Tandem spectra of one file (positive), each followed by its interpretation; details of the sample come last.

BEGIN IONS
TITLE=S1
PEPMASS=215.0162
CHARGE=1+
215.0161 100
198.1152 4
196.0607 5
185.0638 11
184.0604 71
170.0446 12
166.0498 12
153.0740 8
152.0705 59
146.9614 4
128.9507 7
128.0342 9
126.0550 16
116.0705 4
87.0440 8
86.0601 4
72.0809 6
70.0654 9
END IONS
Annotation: By mass alone: 87.0440 C4H7O2+. Observed at 0.3 min.

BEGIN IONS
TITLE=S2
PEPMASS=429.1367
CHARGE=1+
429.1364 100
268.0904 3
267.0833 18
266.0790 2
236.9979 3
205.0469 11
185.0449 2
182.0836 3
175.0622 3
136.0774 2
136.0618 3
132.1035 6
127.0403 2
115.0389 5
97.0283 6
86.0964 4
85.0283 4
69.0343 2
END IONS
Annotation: Losses from the precursor: C6H10O5 to 267.0833. By mass alone: 115.0389 C5H7O3+, 86.0964 C5H12N+. Observed at 0.3 min.

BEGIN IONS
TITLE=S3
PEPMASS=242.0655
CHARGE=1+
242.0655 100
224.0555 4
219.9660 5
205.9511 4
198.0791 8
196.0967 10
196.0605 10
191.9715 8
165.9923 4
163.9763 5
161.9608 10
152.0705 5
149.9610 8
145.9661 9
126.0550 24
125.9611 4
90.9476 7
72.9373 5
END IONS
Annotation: Likely formula C10H11NO6 ([M+H]+, ion C10H12NO6+). Observed at 0.4 min.

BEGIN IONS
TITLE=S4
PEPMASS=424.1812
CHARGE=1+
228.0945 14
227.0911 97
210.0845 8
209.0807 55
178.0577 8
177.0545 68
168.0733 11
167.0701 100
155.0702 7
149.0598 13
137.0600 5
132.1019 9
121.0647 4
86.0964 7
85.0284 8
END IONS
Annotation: Tentatively COc1cc(C(O)C(CO)OC2OC(CO)C(O)C(O)C2O)cc(OC)c1O or a related isomer (C17H26O11, [M+NH4]+). Confidence 0.51. Observed at 0.4 min.
Annotated peaks: m/z 227.0911 C11H15O5+; m/z 209.0807 C11H13O4+; m/z 177.0545 C10H9O3+; m/z 167.0701 C9H11O3+; m/z 155.0702 C8H11O3+; m/z 149.0598 C9H9O2+; m/z 137.0600 C8H9O2+; m/z 121.0647 C8H9O+; m/z 85.0284 C4H5O2+
Chance of each structure for C17H26O11 [M+NH4]+: COc1cc(C(O)C(O)CO)cc(OC)c1OC1OC(CO)C(O)C(O)C1O 15%; COc1cc(C(O)C(CO)OC2OC(CO)C(O)C(O)C2O)cc(OC)c1O 13%; COc1cc(C(OC2OC(CO)C(O)C(O)C2O)C(O)CO)cc(OC)c1O 12%; COc1cc(C(O)C(O)COC2OC(CO)C(O)C(O)C2O)cc(OC)c1O 3%; not listed 57%

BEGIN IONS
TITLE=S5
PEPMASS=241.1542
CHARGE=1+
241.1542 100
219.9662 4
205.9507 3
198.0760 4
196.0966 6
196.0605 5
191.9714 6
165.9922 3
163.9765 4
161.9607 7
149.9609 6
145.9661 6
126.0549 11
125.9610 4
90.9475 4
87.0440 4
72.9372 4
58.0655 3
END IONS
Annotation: Tentative composition C12H21N2O3+. A better scan would help confirm this. Observed at 0.4 min.

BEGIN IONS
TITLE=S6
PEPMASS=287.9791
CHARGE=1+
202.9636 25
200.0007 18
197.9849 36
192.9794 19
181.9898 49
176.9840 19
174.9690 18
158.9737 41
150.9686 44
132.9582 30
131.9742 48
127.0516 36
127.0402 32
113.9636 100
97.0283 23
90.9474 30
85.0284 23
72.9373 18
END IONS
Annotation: Reads as inorganic or metal-containing ion. Confidence 0.80. Observed at 0.4 min.

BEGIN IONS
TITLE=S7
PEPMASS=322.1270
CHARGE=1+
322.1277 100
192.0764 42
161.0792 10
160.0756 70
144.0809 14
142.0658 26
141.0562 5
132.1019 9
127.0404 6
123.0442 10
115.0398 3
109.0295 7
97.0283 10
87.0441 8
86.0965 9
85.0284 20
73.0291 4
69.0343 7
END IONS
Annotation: Likely formula C16H19NO6 ([M+H]+, ion C16H20NO6+). A better scan would help confirm this. Confidence 0.74. Observed at 0.4 min.
Annotated peaks: m/z 322.1277 precursor; m/z 160.0756 C10H10NO+; m/z 144.0809 C10H10N+; m/z 142.0658 C10H8N+; m/z 132.1019 C6H14NO2+; m/z 127.0404 C6H7O3+; m/z 123.0442 C7H7O2+; m/z 115.0398 C5H7O3+; m/z 109.0295 C6H5O2+; m/z 97.0283 C5H5O2+; m/z 87.0441 C4H7O2+; m/z 86.0965 C5H12N+; m/z 85.0284 C4H5O2+; m/z 73.0291 C3H5O2+; m/z 69.0343 C4H5O+

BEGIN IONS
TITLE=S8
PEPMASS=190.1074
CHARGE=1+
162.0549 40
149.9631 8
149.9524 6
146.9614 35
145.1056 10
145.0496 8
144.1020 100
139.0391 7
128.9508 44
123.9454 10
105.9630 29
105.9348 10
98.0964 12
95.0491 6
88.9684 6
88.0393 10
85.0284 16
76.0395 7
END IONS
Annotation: The ion is C8H16NO4+. Observed at 0.4 min.

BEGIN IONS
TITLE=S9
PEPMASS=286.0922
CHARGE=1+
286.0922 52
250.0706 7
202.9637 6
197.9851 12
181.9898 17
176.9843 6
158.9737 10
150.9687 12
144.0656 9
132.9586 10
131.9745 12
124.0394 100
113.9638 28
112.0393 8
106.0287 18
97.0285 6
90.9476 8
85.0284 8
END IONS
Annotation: Likely formula C12H15NO7 ([M+H]+, ion C12H16NO7+). Confidence 0.88. Observed at 0.4 min.
Annotated peaks: m/z 286.0922 precursor; m/z 250.0706 C12H12NO5+ loss of 2 H2O; m/z 144.0656 C6H10NO3+; m/z 124.0394 C6H6NO2+; m/z 112.0393 C5H6NO2+; m/z 106.0287 C6H4NO+; m/z 97.0285 C5H5O2+; m/z 85.0284 C4H5O2+

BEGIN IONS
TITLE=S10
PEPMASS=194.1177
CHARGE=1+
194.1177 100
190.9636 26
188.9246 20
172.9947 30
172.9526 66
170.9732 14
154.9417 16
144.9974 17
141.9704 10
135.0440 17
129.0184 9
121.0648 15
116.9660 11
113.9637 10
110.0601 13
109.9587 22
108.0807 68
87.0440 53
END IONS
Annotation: Tentative composition C11H16NO2+. Observed at 0.4 min.

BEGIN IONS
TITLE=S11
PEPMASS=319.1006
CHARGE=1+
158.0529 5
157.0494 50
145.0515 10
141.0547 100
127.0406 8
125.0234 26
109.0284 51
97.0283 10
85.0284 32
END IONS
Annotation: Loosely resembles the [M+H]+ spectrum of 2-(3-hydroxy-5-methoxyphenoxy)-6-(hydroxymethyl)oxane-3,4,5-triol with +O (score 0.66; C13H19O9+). Losses from the precursor: C6H10O5 to 157.0494. By mass alone: 85.0284 C4H5O2+. Observed at 0.4 min.

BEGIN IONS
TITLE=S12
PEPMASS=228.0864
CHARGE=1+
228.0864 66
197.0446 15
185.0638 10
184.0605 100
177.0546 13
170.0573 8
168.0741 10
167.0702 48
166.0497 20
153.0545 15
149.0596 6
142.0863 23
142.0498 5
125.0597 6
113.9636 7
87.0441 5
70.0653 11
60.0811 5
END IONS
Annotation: Likely formula C10H13NO5 ([M+H]+, ion C10H14NO5+). Confidence 0.82. Observed at 0.4 min.
Annotated peaks: m/z 228.0864 precursor; m/z 197.0446 C9H9O5+ loss of CH5N; m/z 184.0605 C8H10NO4+ loss of C2H4O; m/z 167.0702 C9H11O3+ loss of CH3NO2; m/z 166.0497 C8H8NO3+ loss of C2H6O2; m/z 153.0545 C8H9O3+ loss of C2H5NO2; m/z 149.0596 C9H9O2+ loss of CH5NO3; m/z 142.0863 C7H12NO2+ loss of C3H2O3; m/z 142.0498 C6H8NO3+ loss of C4H6O2; m/z 125.0597 C7H9O2+; m/z 87.0441 C4H7O2+; m/z 70.0653 C4H8N+; m/z 60.0811 C3H10N+

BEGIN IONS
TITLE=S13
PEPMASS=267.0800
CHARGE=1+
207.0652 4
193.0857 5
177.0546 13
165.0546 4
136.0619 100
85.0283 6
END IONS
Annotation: Candidate ion formulas, none certain: C12H15N2O3S+, score 0.77. If right, neutral C12H14N2O3S, [M+H]+. Under C12H15N2O3S+: fragment formulas: 193.0857 C11H13O3+, 177.0546 C10H9O3+, 165.0546 C9H9O3+, 85.0283 C4H5O2+. Observed at 0.4 min.

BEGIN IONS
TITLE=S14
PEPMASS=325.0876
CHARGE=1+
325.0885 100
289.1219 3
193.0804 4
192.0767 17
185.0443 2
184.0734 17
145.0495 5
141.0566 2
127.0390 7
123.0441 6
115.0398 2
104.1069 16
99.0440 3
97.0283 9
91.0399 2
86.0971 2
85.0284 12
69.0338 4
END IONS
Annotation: By mass alone: 104.1069 C5H14NO+, 86.0971 C5H12N+, 85.0284 C4H5O2+. Observed at 0.4 min.

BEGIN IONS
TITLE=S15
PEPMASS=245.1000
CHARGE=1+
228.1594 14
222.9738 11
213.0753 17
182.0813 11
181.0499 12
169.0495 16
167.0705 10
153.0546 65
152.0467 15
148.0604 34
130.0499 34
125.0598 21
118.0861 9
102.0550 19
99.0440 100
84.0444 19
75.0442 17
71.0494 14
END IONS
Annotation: Tentative composition C11H17O6+. Confidence 0.59. Observed at 0.4 min.
Annotated peaks: m/z 213.0753 C10H13O5+ loss of CH4O; m/z 181.0499 C9H9O4+ loss of C2H8O2; m/z 169.0495 C8H9O4+ loss of C3H8O2; m/z 167.0705 C9H11O3+ loss of C2H6O3; m/z 153.0546 C8H9O3+ loss of C3H8O3; m/z 125.0598 C7H9O2+; m/z 99.0440 C5H7O2+; m/z 75.0442 C3H7O2+; m/z 71.0494 C4H7O+

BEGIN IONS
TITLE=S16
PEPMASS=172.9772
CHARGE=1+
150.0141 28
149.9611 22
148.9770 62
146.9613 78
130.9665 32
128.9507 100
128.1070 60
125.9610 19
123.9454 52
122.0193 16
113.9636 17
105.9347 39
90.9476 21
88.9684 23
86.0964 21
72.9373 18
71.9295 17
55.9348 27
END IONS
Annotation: Probably not a sample metabolite as such: iron adduct ion, FeC4H7NO3+. Confidence 0.96. Observed at 0.4 min.

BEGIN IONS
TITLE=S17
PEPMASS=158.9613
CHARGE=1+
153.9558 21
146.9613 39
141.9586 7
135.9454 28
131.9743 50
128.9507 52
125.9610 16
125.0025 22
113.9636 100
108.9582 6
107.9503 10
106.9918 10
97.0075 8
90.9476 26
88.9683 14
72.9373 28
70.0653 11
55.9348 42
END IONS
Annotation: Reads as inorganic or metal-containing ion. Confidence 0.80. Observed at 0.4 min.

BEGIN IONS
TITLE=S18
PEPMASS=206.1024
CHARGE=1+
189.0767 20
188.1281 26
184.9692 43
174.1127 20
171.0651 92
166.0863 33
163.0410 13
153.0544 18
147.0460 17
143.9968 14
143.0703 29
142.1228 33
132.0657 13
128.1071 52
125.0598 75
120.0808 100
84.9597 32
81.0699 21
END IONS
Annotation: The ion is C8H16NO5+. Confidence 0.99. Observed at 0.5 min.
Annotated peaks: m/z 189.0767 C8H13O5+ loss of NH3; m/z 171.0651 C8H11O4+ loss of H2O + NH3; m/z 153.0544 C8H9O3+ loss of 2 H2O + NH3; m/z 143.0703 C7H11O3+ loss of CH5NO2; m/z 125.0598 C7H9O2+ loss of CH7NO3; m/z 81.0699 C6H9+

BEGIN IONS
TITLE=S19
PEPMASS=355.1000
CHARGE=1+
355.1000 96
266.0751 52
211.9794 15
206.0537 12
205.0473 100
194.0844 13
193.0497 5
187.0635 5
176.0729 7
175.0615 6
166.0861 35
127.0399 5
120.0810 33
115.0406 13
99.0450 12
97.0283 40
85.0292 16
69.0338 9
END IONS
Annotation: By mass alone: 120.0810 C8H10N+, 85.0292 C4H5O2+. Observed at 0.5 min.

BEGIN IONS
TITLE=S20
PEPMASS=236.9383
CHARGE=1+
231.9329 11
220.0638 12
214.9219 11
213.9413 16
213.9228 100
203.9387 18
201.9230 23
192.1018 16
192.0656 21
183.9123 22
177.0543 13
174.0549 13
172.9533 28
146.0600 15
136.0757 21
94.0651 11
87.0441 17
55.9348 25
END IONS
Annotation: No annotation. Observed at 0.5 min.

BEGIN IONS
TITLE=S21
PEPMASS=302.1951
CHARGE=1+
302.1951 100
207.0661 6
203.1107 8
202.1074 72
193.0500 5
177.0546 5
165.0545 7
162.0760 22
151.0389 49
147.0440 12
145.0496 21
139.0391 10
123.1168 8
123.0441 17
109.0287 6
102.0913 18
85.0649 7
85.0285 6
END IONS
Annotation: Tentative composition C15H28NO5+. Confidence 0.56. Observed at 0.5 min.
Annotated peaks: m/z 302.1951 precursor; m/z 202.1074 C9H16NO4+; m/z 165.0545 C9H9O3+; m/z 162.0760 C6H12NO4+; m/z 151.0389 C8H7O3+; m/z 147.0440 C9H7O2+; m/z 145.0496 C6H9O4+; m/z 139.0391 C7H7O3+; m/z 123.1168 C9H15+; m/z 123.0441 C7H7O2+; m/z 109.0287 C6H5O2+; m/z 102.0913 C5H12NO+; m/z 85.0649 C5H9O+; m/z 85.0285 C4H5O2+
Chance of each structure for C15H27NO5 [M+H]+: CC1(C)CC(O)CC(C)(C)N1CCOC(=O)CCC(=O)O 22%; CC1(C)CC(O)CC(C)(C)N1CCOC(=O)CCOC=O 8%; not listed 70%

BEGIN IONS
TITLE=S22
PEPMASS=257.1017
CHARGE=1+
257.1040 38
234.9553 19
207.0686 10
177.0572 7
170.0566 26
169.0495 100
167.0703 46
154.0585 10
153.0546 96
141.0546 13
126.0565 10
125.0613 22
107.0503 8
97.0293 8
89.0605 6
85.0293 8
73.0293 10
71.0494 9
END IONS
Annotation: Likely formula C12H16O6 ([M+H]+, ion C12H17O6+). Confidence 0.79. Observed at 0.5 min.
Annotated peaks: m/z 257.1040 precursor; m/z 169.0495 C8H9O4+ loss of C4H8O2; m/z 167.0703 C9H11O3+ loss of C3H6O3; m/z 153.0546 C8H9O3+; m/z 141.0546 C7H9O3+; m/z 107.0503 C7H7O+; m/z 97.0293 C5H5O2+; m/z 89.0605 C4H9O2+; m/z 85.0293 C4H5O2+; m/z 73.0293 C3H5O2+; m/z 71.0494 C4H7O+

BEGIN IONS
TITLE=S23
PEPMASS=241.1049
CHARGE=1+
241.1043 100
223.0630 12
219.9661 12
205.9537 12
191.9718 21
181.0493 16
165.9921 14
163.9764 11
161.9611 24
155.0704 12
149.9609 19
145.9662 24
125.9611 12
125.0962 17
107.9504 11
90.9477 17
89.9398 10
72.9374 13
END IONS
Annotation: Unassigned. Observed at 0.5 min.

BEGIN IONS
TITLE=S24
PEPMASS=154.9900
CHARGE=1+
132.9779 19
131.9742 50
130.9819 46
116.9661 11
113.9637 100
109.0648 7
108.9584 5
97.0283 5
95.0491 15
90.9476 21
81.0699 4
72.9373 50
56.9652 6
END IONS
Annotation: Probably not a sample metabolite as such: iron adduct ion, FeC4H7N2O+. Confidence 0.94. Observed at 0.5 min.

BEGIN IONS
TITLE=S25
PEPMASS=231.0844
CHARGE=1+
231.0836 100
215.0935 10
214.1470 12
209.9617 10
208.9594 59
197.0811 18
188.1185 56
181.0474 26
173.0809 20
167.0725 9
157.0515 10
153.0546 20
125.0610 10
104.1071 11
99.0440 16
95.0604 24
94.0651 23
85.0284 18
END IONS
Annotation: By mass alone: 95.0604 C5H7N2+, 94.0651 C6H8N+, 85.0284 C4H5O2+. Observed at 0.5 min.

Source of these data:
Source: Homo sapiens
Mass spectrometer: Q Exactive
Preparation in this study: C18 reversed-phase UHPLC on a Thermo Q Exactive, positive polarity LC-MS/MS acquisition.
Material: feces
Method: C18 RP-UHPLC, positive mode, Q Exactive
Study: ONR HumanStudy
Keywords: Sleep
